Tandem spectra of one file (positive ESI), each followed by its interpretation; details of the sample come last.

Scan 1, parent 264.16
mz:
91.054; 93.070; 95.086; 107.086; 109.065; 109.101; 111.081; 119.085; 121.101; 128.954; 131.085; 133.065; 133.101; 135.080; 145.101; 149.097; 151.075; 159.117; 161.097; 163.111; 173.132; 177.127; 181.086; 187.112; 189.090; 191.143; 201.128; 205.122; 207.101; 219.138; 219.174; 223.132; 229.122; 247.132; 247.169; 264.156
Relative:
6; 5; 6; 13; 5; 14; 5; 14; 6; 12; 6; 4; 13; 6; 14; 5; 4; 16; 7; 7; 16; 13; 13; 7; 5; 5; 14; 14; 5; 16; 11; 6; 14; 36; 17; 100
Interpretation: Fragments with one fitting formula: 173.132 C13H17+, 159.117 C12H15+, 149.097 C10H13O+, 145.101 C11H13+, 133.101 C10H13+, 131.085 C10H11+, 121.101 C9H13+, 119.085 C9H11+, 111.081 C7H11O+, 109.101 C8H13+, 109.065 C7H9O+, 107.086 C8H11+, 95.086 C7H11+, 93.070 C7H9+, 91.054 C7H7+. No formula scored well. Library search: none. It comes off at 464 s.

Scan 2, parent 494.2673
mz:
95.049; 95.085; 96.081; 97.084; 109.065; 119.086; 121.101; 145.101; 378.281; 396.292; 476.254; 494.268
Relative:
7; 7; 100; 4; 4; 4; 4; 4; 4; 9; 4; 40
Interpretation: Fragments with one fitting formula: 96.081 C6H10N+, 95.085 C7H11+, 95.049 C6H7O+. No formula scored well. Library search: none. It comes off at 464 s.

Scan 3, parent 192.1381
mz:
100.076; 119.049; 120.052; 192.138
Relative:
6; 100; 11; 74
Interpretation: Fragments with one fitting formula: 100.076 C5H10NO+. No formula scored well. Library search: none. It comes off at 465 s.

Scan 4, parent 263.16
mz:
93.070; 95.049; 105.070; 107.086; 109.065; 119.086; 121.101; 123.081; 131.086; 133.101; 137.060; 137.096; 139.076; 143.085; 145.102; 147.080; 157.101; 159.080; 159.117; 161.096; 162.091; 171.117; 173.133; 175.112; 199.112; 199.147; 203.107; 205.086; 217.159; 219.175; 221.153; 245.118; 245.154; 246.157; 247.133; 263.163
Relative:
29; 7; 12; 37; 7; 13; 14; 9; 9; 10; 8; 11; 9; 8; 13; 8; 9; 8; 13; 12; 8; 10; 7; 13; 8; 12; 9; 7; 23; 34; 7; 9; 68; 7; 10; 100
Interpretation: Fragments with one fitting formula: 173.133 C13H17+, 171.117 C13H15+, 145.102 C11H13+, 121.101 C9H13+, 109.065 C7H9O+, 107.086 C8H11+, 95.049 C6H7O+, 93.070 C7H9+. No formula scored well. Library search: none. It comes off at 465 s.

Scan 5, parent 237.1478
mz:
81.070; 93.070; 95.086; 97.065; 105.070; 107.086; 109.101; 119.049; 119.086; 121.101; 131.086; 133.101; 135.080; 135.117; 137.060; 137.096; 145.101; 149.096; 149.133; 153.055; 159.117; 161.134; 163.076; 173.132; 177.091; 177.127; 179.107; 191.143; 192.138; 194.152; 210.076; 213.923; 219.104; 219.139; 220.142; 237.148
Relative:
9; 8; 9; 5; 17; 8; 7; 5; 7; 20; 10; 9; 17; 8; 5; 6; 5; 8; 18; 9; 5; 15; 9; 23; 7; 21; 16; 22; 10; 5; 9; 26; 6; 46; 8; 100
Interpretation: Fragments with one fitting formula: 173.132 C13H17+, 159.117 C12H15+, 153.055 C8H9O3+, 149.133 C11H17+, 145.101 C11H13+, 135.117 C10H15+, 133.101 C10H13+, 131.086 C10H11+, 121.101 C9H13+, 119.086 C9H11+, 109.101 C8H13+, 107.086 C8H11+, 105.070 C8H9+, 97.065 C6H9O+, 95.086 C7H11+, 93.070 C7H9+, 81.070 C6H9+. No formula scored well. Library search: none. It comes off at 466 s.

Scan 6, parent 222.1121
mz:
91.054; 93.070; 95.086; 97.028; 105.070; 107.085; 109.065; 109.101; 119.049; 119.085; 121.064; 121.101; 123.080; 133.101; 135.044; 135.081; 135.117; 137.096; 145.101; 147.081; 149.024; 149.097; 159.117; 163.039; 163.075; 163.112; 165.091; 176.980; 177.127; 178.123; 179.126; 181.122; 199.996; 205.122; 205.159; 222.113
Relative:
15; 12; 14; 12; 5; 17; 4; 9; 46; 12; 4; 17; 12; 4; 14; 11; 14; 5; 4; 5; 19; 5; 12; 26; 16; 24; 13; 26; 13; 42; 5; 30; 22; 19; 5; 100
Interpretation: Fragments with one fitting formula: 159.117 C12H15+, 149.097 C10H13O+, 145.101 C11H13+, 137.096 C9H13O+, 135.117 C10H15+, 135.081 C9H11O+, 133.101 C10H13+, 123.080 C8H11O+, 121.101 C9H13+, 119.085 C9H11+, 109.101 C8H13+, 107.085 C8H11+, 105.070 C8H9+, 97.028 C5H5O2+, 95.086 C7H11+, 93.070 C7H9+, 91.054 C7H7+. No formula scored well. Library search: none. It comes off at 466 s.

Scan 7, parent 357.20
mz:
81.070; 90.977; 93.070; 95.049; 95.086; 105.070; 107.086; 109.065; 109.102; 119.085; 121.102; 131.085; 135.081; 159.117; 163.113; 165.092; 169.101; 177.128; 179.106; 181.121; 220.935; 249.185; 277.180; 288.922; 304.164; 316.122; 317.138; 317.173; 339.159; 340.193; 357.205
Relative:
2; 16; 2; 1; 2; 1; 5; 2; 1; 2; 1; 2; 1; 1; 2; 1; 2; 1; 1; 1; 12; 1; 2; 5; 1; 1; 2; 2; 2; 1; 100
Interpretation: Fragments with one fitting formula: 169.101 C13H13+, 159.117 C12H15+, 135.081 C9H11O+, 131.085 C10H11+, 121.102 C9H13+, 119.085 C9H11+, 109.102 C8H13+, 109.065 C7H9O+, 107.086 C8H11+, 105.070 C8H9+, 95.086 C7H11+, 95.049 C6H7O+, 93.070 C7H9+, 81.070 C6H9+. No formula scored well. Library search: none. It comes off at 466 s.

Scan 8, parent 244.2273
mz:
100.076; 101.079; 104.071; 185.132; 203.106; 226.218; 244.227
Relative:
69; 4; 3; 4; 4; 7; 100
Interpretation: Fragments with one fitting formula: 100.076 C5H10NO+. No formula scored well. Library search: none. It comes off at 466 s.

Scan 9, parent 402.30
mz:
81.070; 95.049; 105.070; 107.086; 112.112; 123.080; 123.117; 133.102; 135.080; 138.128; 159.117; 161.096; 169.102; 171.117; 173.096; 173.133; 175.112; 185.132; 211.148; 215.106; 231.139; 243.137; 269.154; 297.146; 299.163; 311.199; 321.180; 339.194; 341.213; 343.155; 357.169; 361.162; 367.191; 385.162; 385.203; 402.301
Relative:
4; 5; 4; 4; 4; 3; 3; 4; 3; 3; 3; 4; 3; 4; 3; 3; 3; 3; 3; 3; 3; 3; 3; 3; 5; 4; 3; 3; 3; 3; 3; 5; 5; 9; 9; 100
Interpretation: Fragments with one fitting formula: 173.133 C13H17+, 171.117 C13H15+, 169.102 C13H13+, 159.117 C12H15+, 138.128 C9H16N+, 133.102 C10H13+, 123.117 C9H15+, 112.112 C7H14N+, 107.086 C8H11+, 105.070 C8H9+, 95.049 C6H7O+, 81.070 C6H9+. No formula scored well. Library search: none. It comes off at 466 s.

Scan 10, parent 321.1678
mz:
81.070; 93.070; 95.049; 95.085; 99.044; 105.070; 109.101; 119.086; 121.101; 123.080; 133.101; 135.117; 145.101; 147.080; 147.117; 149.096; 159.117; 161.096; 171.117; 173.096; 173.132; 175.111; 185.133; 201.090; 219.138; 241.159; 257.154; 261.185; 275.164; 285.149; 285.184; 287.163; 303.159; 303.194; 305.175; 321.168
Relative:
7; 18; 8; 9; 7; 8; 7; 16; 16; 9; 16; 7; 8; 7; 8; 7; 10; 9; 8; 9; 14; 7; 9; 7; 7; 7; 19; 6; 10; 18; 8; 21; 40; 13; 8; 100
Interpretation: Fragments with one fitting formula: 173.132 C13H17+, 171.117 C13H15+, 159.117 C12H15+, 149.096 C10H13O+, 147.117 C11H15+, 145.101 C11H13+, 135.117 C10H15+, 133.101 C10H13+, 123.080 C8H11O+, 121.101 C9H13+, 119.086 C9H11+, 109.101 C8H13+, 105.070 C8H9+, 99.044 C5H7O2+, 95.085 C7H11+, 95.049 C6H7O+, 93.070 C7H9+, 81.070 C6H9+. No formula scored well. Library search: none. It comes off at 467 s.

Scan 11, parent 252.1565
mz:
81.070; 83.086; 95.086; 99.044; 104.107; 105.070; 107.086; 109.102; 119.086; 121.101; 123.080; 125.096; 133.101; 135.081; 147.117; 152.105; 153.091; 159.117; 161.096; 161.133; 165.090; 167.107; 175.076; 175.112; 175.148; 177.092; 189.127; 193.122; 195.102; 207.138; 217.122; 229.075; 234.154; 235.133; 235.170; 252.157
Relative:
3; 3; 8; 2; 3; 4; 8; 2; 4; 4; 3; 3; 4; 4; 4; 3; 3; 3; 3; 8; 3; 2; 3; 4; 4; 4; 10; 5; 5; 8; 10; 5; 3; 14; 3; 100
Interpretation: Fragments with one fitting formula: 125.096 C8H13O+, 109.102 C8H13+, 104.107 C5H14NO+, 99.044 C5H7O2+, 95.086 C7H11+, 83.086 C6H11+, 81.070 C6H9+. No formula scored well. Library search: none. It comes off at 467 s.

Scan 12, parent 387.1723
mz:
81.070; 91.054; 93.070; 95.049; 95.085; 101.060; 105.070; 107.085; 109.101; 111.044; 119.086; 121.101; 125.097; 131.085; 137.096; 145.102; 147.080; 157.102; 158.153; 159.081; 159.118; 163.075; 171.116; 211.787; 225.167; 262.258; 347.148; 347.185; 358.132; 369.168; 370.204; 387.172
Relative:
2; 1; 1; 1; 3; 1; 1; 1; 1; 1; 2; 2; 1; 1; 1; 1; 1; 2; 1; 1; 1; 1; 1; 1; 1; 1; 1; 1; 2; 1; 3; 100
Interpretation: Fragments with one fitting formula: 171.116 C13H15+, 159.118 C12H15+, 157.102 C12H13+, 137.096 C9H13O+, 131.085 C10H11+, 121.101 C9H13+, 119.086 C9H11+, 109.101 C8H13+, 107.085 C8H11+, 105.070 C8H9+, 101.060 C5H9O2+, 95.085 C7H11+, 93.070 C7H9+, 91.054 C7H7+, 81.070 C6H9+. No formula scored well. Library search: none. It comes off at 469 s.

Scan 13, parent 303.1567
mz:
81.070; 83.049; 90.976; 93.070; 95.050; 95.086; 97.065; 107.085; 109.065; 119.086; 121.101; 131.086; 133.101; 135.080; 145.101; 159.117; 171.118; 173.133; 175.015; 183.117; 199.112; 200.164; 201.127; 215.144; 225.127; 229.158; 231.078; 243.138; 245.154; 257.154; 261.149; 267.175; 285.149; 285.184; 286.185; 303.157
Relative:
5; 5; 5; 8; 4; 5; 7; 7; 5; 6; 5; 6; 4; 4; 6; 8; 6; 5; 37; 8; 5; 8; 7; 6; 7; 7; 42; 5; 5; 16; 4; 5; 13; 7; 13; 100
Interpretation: Fragments with one fitting formula: 173.133 C13H17+, 159.117 C12H15+, 145.101 C11H13+, 135.080 C9H11O+, 133.101 C10H13+, 131.086 C10H11+, 121.101 C9H13+, 119.086 C9H11+, 109.065 C7H9O+, 107.085 C8H11+, 97.065 C6H9O+, 95.086 C7H11+, 95.050 C6H7O+, 93.070 C7H9+, 83.049 C5H7O+, 81.070 C6H9+. No formula scored well. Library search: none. It comes off at 469 s.

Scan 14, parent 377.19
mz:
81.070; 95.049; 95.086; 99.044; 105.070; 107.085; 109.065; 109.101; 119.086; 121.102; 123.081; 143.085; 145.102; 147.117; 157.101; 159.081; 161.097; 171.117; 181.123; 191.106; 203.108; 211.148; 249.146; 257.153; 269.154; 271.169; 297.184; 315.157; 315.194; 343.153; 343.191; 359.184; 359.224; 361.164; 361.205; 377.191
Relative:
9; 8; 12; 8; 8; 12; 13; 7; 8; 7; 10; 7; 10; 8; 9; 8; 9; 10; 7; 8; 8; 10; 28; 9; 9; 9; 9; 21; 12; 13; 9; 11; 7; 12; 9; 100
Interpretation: Fragments with one fitting formula: 171.117 C13H15+, 157.101 C12H13+, 147.117 C11H15+, 145.102 C11H13+, 143.085 C11H11+, 123.081 C8H11O+, 121.102 C9H13+, 119.086 C9H11+, 109.101 C8H13+, 109.065 C7H9O+, 107.085 C8H11+, 105.070 C8H9+, 95.086 C7H11+, 95.049 C6H7O+, 81.070 C6H9+. No formula scored well. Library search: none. It comes off at 471 s.

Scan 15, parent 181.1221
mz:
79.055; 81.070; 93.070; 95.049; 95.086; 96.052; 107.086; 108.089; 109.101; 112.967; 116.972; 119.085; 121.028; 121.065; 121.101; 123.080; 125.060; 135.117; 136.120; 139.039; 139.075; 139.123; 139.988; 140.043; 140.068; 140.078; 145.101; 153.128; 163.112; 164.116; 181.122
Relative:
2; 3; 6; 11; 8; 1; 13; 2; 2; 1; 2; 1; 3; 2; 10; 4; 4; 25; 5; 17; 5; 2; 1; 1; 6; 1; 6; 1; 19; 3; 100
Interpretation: Fragments with one fitting formula: 163.112 C11H15O+, 153.128 C10H17O+, 139.123 C8H15N2+, 135.117 C10H15+, 123.080 C8H11O+, 121.101 C9H13+, 121.065 C8H9O+, 119.085 C9H11+, 109.101 C8H13+, 107.086 C8H11+, 95.086 C7H11+, 95.049 C6H7O+, 93.070 C7H9+, 81.070 C6H9+, 79.055 C6H7+. No formula scored well. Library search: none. It comes off at 471 s.

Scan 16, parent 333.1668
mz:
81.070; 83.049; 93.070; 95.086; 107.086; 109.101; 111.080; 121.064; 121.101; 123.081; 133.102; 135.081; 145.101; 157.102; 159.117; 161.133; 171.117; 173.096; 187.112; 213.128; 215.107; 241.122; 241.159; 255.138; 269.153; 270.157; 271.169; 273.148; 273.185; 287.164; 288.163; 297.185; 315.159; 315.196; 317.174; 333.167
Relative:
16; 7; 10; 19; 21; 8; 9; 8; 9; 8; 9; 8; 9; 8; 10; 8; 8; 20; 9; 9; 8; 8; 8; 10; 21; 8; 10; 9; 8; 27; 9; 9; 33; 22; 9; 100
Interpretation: Fragments with one fitting formula: 171.117 C13H15+, 161.133 C12H17+, 159.117 C12H15+, 157.102 C12H13+, 145.101 C11H13+, 135.081 C9H11O+, 133.102 C10H13+, 123.081 C8H11O+, 121.101 C9H13+, 109.101 C8H13+, 107.086 C8H11+, 95.086 C7H11+, 93.070 C7H9+, 83.049 C5H7O+, 81.070 C6H9+. No formula scored well. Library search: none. It comes off at 473 s.

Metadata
Source given for the study: environmental samples
Instrument: Q Exactive
Preparation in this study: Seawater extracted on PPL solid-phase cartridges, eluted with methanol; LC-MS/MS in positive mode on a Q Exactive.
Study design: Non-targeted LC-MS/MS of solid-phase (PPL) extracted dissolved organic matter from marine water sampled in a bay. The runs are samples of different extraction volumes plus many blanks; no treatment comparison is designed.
Extract: PPL solid-phase extraction
Method: positive mode
Material: seawater dissolved organic matter
Project: Marine DOM Hawaii K-Bay Survey
Keywords: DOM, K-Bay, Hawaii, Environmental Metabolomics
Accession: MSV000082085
